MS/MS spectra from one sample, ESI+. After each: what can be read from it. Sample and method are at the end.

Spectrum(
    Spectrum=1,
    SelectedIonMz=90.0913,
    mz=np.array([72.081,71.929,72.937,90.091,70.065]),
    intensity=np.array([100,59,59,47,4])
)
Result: [M+H]+ of C4H11NO; a weak lead is Dimethylethanolamine, CN(C)CCO or something close to it. Observed at 0.6 min.

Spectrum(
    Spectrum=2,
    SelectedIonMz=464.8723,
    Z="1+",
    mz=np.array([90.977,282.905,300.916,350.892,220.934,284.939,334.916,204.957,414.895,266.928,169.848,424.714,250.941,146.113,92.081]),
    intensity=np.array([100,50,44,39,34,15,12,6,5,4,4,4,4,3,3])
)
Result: Reads as inorganic or metal-containing ion. Confidence 0.80. Observed at 1.3 min.

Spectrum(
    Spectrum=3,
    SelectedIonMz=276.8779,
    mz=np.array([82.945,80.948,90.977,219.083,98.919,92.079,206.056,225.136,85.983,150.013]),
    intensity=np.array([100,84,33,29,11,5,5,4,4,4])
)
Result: Reads as inorganic or metal-containing ion. Confidence 0.80. Observed at 1.5 min.

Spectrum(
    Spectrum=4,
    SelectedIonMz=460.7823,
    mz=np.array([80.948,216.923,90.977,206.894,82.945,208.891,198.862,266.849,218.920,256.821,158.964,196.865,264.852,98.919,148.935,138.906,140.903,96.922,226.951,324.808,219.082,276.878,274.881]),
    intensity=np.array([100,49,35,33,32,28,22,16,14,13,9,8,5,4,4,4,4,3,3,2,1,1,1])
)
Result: Reads as inorganic or metal-containing ion. Confidence 0.80. Observed at 1.5 min.

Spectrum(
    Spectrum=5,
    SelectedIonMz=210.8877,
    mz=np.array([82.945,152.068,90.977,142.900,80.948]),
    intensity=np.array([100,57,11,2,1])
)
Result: Reads as inorganic or metal-containing ion. Confidence 0.80. Observed at 1.5 min.

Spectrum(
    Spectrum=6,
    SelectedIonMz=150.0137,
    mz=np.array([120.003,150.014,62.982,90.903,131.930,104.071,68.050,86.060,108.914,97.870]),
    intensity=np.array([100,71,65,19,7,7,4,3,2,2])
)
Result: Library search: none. No formula scored well. Neutral losses: CH2O to 120.003. Observed at 1.5 min.

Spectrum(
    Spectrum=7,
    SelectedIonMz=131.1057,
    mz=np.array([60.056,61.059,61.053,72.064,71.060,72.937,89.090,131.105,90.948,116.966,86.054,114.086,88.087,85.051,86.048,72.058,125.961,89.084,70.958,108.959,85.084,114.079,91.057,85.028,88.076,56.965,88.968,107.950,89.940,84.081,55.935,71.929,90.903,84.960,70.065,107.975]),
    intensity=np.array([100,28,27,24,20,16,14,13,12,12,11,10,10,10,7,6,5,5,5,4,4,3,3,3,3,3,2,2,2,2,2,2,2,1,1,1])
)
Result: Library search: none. No formula scored well. Small ions: 88.087 C3H10N3+, 71.060 C3H7N2+. Observed at 2.0 min.

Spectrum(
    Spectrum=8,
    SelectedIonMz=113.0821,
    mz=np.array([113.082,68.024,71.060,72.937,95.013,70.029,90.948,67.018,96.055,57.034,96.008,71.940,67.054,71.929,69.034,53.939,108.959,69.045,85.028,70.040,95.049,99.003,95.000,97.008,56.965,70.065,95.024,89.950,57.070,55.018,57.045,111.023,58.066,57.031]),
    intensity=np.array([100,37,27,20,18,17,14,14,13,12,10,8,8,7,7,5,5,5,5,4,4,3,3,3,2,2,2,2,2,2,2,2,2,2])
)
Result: Ion C4H9N4+, likely [M+H]+ of C4H8N4; structure open. Observed at 2.2 min.

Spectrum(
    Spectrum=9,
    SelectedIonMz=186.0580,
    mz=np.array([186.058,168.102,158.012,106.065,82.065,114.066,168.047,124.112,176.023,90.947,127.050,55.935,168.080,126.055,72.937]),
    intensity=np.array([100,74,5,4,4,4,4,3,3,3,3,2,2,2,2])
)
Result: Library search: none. No formula scored well. Small ions: 114.066 C4H8N3O+, 106.065 C7H8N+, 82.065 C5H8N+. Observed at 2.4 min.

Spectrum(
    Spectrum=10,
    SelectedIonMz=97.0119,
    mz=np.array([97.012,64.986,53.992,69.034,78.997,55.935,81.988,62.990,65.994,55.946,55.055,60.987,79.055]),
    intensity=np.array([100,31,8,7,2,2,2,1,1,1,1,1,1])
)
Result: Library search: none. No formula scored well. Neutral losses: CH4O to 64.986. Observed at 2.5 min.

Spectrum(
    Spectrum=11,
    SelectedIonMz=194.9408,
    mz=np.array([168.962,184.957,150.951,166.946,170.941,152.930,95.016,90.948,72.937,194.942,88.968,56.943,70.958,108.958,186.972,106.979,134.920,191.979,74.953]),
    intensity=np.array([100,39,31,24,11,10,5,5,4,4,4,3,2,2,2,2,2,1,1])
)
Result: Reads as inorganic or metal-containing ion. Confidence 0.65. Observed at 2.5 min.

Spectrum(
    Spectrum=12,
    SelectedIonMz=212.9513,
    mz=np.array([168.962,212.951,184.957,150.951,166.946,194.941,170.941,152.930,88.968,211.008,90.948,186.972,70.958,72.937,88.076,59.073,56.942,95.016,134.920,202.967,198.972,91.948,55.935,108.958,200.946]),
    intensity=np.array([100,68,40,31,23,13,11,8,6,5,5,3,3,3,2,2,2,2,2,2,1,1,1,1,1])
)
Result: Reads as inorganic or metal-containing ion. Confidence 0.65. Observed at 2.5 min.

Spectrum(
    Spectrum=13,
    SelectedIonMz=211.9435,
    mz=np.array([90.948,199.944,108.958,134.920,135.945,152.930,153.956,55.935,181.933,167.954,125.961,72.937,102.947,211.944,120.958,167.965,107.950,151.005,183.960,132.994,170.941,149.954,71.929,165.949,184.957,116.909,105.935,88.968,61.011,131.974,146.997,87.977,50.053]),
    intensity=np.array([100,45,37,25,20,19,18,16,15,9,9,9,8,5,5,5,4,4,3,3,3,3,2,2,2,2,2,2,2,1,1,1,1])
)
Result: Reads as inorganic or metal-containing ion. Confidence 0.80. Observed at 2.5 min.

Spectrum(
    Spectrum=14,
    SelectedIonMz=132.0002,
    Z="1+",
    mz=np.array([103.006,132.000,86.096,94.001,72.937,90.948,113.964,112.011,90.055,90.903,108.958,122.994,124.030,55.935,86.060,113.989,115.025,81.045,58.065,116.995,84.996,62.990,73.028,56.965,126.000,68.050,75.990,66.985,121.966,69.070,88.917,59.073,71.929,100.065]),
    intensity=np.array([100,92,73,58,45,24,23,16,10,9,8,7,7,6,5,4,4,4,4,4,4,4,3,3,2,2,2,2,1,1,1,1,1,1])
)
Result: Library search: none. No formula scored well. Observed at 2.6 min.

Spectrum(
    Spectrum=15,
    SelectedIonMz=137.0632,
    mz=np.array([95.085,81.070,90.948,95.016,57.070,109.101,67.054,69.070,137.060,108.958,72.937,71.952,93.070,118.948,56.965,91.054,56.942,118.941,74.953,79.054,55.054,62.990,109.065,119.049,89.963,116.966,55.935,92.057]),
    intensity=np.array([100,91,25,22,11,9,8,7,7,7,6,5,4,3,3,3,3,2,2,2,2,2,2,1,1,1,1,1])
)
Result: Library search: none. No formula scored well. Neutral losses: C3H6 to 95.016. Small ions: 57.070 C4H9+. Observed at 2.6 min.

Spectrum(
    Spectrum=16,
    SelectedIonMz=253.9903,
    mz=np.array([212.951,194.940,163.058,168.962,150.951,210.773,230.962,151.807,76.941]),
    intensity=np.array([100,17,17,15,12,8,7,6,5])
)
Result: Reads as inorganic or metal-containing ion. Confidence 0.65. Observed at 2.6 min.

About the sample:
Organism or sample type: Homo sapiens
Preparation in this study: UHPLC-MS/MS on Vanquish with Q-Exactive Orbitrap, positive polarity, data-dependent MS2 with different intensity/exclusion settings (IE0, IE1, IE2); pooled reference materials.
Method: LC-MS/MS positive, data-dependent MS2 setting IE1
Material: plasma
Dataset: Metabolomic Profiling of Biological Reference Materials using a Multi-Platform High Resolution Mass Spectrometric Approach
